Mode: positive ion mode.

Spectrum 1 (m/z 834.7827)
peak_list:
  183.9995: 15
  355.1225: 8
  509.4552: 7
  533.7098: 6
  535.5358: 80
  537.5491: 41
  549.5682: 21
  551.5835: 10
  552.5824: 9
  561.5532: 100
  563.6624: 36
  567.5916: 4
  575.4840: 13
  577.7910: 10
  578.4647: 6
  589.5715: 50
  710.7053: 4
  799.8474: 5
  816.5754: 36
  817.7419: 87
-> Tentative composition C53H104NO5+. This scan alone may not settle the call. It comes off at 71.3 min.

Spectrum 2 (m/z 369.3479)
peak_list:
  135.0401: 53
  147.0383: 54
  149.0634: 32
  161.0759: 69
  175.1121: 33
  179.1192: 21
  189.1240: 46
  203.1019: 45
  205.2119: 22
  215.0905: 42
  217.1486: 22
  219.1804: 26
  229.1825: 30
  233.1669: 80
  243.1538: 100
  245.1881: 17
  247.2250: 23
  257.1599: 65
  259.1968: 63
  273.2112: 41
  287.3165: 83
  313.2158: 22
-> The ion is C27H45+. This scan alone may not settle the call. Some main peaks are unassigned, so the spectrum may be mixed. It comes off at 71.1 min.

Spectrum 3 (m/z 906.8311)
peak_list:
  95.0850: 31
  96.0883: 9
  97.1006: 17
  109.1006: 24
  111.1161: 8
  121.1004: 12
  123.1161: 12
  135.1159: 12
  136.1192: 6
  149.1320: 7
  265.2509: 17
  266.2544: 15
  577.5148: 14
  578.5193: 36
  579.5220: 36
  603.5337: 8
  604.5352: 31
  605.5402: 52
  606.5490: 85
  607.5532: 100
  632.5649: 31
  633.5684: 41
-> Tentative composition C57H110NO6+. The selected precursor is its M+2 isotope peak. It comes off at 71.4 min.

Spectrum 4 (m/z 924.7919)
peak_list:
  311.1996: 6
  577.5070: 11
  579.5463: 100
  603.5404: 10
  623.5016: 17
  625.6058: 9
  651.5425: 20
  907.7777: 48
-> Likely formula C59H102O6 ([M+NH4]+, ion C59H106NO6+). Class: Glycerolipids. This scan alone may not settle the call. It comes off at 70.7 min.
Peak formulas, by exact mass: 311.1996: C21H27O2+; 579.5463: C41H71O+; 623.5016: C41H67O4+

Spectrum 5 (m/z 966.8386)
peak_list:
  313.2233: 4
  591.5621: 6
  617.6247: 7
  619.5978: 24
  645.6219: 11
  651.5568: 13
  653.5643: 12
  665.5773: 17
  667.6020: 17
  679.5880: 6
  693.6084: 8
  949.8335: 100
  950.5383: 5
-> Tentative composition C62H112NO6+. Some main peaks are unassigned, so the spectrum may be mixed. It comes off at 71.1 min.

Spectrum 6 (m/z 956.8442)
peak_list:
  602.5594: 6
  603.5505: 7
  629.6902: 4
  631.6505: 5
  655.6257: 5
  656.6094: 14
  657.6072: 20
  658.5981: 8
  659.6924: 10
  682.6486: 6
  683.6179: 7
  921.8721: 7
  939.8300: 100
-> Tentative composition C61H112NO6+. The selected precursor is its M+2 isotope peak. It comes off at 71.0 min.

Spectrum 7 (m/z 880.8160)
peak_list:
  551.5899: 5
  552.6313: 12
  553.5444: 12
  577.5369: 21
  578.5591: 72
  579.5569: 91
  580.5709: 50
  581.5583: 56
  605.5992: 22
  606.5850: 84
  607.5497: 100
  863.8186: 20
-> Tentative composition C55H108NO6+. The selected precursor is its M+2 isotope peak. It comes off at 71.4 min.

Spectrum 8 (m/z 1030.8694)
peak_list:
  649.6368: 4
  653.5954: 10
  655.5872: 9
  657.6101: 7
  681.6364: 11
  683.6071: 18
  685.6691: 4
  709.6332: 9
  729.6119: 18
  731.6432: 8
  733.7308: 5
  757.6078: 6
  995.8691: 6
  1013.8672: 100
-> Tentative composition C67H116NO6+. Class: Glycerolipids. It comes off at 71.1 min.
Peak formulas, by exact mass: 653.5954: C48H77+; 681.6364: C43H85O5+; 683.6071: C49H79O+; 729.6119: C50H81O3+; 757.6078: C51H81O4+; 1013.8672: C67H115NO5+•

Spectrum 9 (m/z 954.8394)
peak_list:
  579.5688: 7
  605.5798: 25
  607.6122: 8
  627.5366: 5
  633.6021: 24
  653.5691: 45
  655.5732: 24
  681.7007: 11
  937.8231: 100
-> Tentative composition C61H112NO6+. It comes off at 71.4 min.

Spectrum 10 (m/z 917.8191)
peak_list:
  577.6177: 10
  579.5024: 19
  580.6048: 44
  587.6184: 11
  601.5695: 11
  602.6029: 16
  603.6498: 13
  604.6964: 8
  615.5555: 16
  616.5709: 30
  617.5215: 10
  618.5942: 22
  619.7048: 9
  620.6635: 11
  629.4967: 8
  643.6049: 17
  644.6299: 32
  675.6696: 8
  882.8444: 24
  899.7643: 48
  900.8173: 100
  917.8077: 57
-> Tentative composition C57H109N2O6+. Another ion of the same compound would help confirm this. It comes off at 70.8 min.
Peak formulas, by exact mass: 587.6184: C40H79N2+; 603.6498: C41H83N2+; 615.5555: C40H73NO3+•; 617.5215: C38H69N2O4+; 619.7048: C44H91+; 644.6299: C43H82NO2+; 675.6696: C44H87N2O2+; 900.8173: C57H108N2O5+•

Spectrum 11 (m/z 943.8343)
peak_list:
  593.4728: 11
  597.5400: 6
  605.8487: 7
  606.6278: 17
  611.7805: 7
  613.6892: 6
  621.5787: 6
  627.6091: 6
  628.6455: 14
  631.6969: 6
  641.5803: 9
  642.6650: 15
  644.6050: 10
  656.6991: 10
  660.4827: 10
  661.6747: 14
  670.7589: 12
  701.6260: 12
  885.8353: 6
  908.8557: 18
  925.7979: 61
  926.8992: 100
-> Tentative composition C59H111N2O6+. Another ion of the same compound would help confirm this. It comes off at 70.9 min.

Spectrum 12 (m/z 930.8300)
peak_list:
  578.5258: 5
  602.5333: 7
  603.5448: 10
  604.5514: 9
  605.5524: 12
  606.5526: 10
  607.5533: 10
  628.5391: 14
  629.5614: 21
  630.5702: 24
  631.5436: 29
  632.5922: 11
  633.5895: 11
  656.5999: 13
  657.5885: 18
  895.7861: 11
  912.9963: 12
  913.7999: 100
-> The ion is C59H110NO6+. The selected precursor is its M+2 isotope peak. It comes off at 71.0 min.

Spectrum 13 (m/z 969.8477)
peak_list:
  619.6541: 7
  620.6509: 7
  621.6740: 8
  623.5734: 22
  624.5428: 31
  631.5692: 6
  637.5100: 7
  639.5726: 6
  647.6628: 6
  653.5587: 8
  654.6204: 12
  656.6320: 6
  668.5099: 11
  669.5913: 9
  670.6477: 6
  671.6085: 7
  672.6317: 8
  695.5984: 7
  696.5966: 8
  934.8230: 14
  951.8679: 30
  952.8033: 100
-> Tentative composition C61H113N2O6+. Another ion of the same compound would help confirm this. It comes off at 71.0 min.

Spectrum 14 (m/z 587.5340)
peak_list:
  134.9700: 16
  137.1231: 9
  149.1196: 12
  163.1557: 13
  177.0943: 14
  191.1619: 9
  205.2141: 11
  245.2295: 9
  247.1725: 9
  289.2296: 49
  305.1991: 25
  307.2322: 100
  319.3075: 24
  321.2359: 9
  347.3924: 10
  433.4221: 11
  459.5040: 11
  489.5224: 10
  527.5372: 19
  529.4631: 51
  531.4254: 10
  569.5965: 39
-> Tentative composition C39H71O3+. Another ion of the same compound would help confirm this. Some main peaks are unassigned, so the spectrum may be mixed. It comes off at 71.4 min.

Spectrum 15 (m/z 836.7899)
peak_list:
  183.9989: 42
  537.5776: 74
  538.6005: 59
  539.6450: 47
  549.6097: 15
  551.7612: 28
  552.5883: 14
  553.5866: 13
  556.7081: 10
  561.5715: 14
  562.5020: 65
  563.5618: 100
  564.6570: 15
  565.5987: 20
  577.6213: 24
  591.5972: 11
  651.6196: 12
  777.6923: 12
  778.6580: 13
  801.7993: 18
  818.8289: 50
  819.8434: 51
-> Tentative composition C53H104NO5+. The selected precursor is its M+2 isotope peak. It comes off at 71.4 min.

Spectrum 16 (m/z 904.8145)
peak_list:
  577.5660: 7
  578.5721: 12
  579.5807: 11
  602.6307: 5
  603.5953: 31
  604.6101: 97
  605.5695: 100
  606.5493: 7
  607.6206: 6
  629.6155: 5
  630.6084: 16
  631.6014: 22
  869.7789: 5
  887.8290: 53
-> Tentative composition C57H108NO6+. The selected precursor is its M+2 isotope peak. It comes off at 70.8 min.

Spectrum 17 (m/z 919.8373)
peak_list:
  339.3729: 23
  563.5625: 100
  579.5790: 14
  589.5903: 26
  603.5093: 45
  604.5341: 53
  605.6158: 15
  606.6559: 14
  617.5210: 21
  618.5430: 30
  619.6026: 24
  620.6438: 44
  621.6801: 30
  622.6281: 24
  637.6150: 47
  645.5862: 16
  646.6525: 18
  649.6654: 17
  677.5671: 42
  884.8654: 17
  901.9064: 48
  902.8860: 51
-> Tentative composition C57H111N2O6+. Another ion of the same compound would help confirm this. It comes off at 71.4 min.

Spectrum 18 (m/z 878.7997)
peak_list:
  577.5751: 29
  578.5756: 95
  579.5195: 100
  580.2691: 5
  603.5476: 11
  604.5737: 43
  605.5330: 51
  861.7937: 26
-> Tentative composition C55H106NO6+. The selected precursor is its M+2 isotope peak. It comes off at 70.7 min.

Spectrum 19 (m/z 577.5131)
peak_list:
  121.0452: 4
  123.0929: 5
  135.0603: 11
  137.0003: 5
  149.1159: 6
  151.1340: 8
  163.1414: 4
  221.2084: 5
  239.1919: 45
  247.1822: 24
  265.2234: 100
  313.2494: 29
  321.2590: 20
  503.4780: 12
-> The ion is C37H69O4+. This scan alone may not settle the call. It comes off at 70.9 min.

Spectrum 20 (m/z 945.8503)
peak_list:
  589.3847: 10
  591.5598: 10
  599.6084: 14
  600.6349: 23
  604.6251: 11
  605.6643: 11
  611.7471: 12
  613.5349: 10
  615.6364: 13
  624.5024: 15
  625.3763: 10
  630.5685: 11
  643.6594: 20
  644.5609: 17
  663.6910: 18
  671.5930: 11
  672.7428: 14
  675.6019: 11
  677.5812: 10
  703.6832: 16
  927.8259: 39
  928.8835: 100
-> Tentative composition C59H113N2O6+. Another ion of the same compound would help confirm this. It comes off at 71.5 min.

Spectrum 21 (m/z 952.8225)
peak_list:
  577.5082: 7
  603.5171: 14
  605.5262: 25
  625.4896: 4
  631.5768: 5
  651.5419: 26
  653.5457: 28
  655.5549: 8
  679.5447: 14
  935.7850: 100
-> The ion is C61H110NO6+. It comes off at 70.7 min.

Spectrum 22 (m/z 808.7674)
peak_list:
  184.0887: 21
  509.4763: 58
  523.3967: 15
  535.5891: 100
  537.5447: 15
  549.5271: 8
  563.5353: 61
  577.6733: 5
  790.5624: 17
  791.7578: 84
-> Tentative composition C51H102NO5+. It comes off at 71.2 min.

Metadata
Organism or sample type: Mus musculus
Material: lung
Method: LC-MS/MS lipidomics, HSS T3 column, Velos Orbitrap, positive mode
Strain: C57BL/6J
Data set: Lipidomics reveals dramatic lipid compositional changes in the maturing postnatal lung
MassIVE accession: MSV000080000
